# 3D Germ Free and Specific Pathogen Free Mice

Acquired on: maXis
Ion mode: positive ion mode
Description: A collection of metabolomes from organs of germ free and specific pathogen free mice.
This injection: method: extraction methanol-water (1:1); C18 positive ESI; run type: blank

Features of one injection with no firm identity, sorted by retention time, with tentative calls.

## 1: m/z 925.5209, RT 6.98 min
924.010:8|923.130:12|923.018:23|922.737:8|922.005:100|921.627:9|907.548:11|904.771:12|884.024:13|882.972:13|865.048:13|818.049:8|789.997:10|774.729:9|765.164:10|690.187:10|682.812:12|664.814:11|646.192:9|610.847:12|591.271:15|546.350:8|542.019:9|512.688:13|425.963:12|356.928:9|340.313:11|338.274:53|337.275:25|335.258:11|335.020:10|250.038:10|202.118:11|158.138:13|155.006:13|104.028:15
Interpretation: Tentative composition C45H83O15P2+. A better scan would help confirm this. Much of the strong signal is not assigned to this ion.

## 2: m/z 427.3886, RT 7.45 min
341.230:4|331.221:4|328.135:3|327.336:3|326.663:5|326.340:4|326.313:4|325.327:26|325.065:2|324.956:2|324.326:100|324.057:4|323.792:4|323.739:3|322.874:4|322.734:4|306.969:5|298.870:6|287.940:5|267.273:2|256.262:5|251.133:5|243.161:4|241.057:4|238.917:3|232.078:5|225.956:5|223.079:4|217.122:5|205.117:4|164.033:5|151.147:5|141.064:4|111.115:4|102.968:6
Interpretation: C25H51N2O3+; most likely C25H50N2O3 as [M+H]+. No structure assigned. Estimated probability 0.75.
Ranked candidates for C25H50N2O3 [M+H]+: carboxymethyl-dimethyl-[3-(octadecanoylamino)propyl]azanium, CCCCCCCCCCCCCCCCCC(=O)NCCC[N+](C)(C)CC(=O)[O-], p=29% | CC(C)CCCCCCCCCCCCCCC(=O)NCCC[N+](C)(C)CC(=O)[O-], p=5% | not listed, p=66%
Peak formulas, by exact mass: m/z 324.326 C21H42NO+

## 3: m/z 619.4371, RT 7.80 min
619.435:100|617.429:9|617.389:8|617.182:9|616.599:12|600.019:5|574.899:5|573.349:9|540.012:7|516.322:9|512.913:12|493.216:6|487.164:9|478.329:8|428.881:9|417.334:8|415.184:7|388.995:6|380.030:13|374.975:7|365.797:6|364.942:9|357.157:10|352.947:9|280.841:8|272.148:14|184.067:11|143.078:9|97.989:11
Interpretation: Tentative composition C31H64NaO10+. Another ion of the same compound would help confirm this.

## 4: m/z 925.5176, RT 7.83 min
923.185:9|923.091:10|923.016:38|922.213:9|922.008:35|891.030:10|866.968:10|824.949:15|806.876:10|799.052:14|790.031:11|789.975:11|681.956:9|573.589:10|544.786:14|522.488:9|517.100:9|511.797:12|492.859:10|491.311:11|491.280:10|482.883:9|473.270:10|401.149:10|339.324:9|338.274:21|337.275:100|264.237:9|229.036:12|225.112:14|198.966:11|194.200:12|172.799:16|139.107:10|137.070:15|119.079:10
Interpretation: Likely CCCCCC=CCC=CCCCCCCCC(=O)OCC(O)COP(=O)(O)OCC(O)COP(=O)(O)OCC(O)COC(=O)CCCCCCCC=CCC=CCCCCC or a close isomer (C45H82O15P2, [M+H]+). Much of the strong signal is not assigned to this ion.

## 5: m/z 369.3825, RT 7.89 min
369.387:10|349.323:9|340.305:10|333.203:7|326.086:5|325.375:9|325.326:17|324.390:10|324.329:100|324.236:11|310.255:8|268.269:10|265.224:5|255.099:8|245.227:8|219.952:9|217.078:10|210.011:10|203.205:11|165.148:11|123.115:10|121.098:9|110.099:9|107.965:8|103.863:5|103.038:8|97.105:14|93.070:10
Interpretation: Tentative composition C23H49N2O+.

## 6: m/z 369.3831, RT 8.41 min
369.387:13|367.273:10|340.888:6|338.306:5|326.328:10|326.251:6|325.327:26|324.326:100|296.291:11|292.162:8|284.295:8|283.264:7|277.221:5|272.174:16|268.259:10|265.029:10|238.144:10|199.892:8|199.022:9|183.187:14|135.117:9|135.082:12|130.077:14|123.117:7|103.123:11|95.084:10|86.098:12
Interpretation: C23H49N2O+; most likely C23H48N2O as [M+H]+. No structure assigned.

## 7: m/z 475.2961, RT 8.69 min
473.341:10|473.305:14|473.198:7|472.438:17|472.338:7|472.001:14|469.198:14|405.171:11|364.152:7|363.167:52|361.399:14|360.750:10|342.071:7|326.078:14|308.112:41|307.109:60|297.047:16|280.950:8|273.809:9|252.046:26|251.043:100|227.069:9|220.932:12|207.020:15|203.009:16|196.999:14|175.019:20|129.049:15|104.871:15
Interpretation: Tentative composition C28H44O4P+. Much of the strong signal is not assigned to this ion.

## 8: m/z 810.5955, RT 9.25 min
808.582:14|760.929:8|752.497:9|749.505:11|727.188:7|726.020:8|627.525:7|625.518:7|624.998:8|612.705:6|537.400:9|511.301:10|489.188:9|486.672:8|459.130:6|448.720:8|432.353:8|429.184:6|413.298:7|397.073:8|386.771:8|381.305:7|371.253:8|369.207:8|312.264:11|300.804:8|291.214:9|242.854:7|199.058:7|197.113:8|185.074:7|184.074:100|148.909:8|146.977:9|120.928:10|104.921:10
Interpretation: Probably PC 38:4, C46H84NO8P, as [M+H]+. Estimated probability 0.74.
Peak formulas, by exact mass: m/z 184.074 C5H15NO4P+ | m/z 369.207 C23H29O4+

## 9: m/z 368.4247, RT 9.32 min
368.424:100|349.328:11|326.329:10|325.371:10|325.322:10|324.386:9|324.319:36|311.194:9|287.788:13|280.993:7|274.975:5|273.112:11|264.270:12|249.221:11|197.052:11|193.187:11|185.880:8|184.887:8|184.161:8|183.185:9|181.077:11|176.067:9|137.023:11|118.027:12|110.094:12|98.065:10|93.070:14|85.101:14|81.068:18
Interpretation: Tentative composition C25H54N+. A better scan would help confirm this. Much of the strong signal is not assigned to this ion.

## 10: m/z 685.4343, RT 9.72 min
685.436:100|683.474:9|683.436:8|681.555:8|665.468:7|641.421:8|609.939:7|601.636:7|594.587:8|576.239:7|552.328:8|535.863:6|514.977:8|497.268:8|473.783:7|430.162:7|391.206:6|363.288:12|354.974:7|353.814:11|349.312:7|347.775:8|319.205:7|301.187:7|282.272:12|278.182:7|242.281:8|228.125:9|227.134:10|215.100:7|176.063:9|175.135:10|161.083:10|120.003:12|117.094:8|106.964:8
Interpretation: Ion formula C42H63NaO4P+; adduct and structure open. Another ion of the same compound would help confirm this.

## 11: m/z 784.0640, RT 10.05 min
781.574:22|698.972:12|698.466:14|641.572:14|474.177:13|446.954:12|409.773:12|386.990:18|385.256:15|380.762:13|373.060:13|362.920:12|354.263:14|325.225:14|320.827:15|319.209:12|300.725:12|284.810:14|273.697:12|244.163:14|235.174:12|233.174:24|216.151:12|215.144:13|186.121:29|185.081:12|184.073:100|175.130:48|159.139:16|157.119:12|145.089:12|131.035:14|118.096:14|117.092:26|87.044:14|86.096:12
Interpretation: No annotation.

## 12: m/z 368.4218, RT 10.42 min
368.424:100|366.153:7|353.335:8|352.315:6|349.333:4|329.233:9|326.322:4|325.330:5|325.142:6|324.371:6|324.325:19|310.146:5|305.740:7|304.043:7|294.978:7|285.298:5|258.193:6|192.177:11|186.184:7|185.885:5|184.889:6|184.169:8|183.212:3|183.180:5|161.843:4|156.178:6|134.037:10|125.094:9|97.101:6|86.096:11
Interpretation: Not annotated.

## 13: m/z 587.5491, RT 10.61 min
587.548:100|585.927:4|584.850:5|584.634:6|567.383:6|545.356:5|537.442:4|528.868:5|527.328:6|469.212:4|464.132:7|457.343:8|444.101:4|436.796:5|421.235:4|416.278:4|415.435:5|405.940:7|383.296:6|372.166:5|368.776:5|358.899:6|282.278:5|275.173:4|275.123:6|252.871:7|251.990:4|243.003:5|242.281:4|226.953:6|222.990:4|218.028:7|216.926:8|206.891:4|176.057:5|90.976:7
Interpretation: Tentative composition C36H72N2NaO2+. Another ion of the same compound would help confirm this.

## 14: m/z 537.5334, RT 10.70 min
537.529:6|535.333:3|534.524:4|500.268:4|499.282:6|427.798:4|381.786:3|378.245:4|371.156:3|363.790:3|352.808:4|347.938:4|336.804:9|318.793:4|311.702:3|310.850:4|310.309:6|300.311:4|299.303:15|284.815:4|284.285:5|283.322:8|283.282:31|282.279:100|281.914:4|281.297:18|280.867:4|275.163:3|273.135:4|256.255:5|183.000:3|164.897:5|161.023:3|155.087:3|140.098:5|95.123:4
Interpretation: Tentative composition C34H69N2O2+. Estimated probability 0.63.
Ranked candidates for C34H68N2O2 [M+H]+: N-[2-(hexadecanoylamino)ethyl]hexadecanamide, CCCCCCCCCCCCCCCC(=O)NCCNC(=O)CCCCCCCCCCCCCCC, p=32% | 2-hexyl-N-[2-(2-hexyldecanoylamino)ethyl]decanamide, CCCCCCCCC(CCCCCC)C(=O)NCCNC(=O)C(CCCCCC)CCCCCCCC, p=3% | not listed, p=65%
Peak formulas, by exact mass: m/z 282.279 C18H36NO+ | m/z 310.309 C20H40NO+

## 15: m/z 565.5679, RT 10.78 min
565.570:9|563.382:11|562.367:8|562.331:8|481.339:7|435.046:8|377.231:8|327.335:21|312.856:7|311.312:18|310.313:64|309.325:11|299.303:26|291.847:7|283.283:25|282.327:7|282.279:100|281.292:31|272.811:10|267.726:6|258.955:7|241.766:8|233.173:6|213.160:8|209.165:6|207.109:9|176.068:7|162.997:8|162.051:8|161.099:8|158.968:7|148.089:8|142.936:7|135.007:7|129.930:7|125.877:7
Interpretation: Ion formula C36H73N2O2+; adduct and structure open. A better scan would help confirm this.

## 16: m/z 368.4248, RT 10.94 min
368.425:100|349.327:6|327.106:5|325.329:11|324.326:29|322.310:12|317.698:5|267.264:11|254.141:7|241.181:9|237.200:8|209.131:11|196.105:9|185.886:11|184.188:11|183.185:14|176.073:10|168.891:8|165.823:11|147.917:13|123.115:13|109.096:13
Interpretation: Tentative composition C25H54N+. A better scan would help confirm this. Much of the strong signal is not assigned to this ion.
